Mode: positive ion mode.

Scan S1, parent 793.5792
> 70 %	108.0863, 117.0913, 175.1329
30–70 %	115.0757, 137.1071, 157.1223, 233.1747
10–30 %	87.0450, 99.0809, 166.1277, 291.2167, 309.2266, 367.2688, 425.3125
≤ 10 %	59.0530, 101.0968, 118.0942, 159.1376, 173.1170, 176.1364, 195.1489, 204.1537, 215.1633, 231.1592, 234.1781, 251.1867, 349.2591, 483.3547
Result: By mass alone: 137.1071 C8H13N2+, 117.0913 C6H13O2+, 115.0757 C6H11O2+. RT 614 s.

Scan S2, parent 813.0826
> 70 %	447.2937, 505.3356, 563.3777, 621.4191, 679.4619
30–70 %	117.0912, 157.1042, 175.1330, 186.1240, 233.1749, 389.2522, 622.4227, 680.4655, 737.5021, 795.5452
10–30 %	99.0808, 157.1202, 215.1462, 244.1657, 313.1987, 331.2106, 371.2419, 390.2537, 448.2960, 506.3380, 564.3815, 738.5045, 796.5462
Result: By mass alone: 117.0912 C6H13O2+, 99.0808 C6H11O+. RT 614 s.

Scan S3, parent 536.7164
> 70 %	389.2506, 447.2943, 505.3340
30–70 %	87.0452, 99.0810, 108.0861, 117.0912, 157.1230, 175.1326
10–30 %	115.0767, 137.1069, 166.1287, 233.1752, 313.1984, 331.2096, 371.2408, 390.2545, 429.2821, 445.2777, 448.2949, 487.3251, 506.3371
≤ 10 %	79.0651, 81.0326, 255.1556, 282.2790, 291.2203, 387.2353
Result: By mass alone: 157.1230 C9H17O2+, 117.0912 C6H13O2+, 99.0810 C6H11O+. RT 615 s.

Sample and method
Source given for the study: food fermentation metagenome
Instrument: maXis
Preparation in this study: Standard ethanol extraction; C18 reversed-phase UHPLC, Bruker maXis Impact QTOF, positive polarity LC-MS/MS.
Food category: Yeast
Material: Belgian Abbey Yeast
Extract: ethanol
Method: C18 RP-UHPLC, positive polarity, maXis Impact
Project: GFOP - Food - Plate18 fermentedLQ
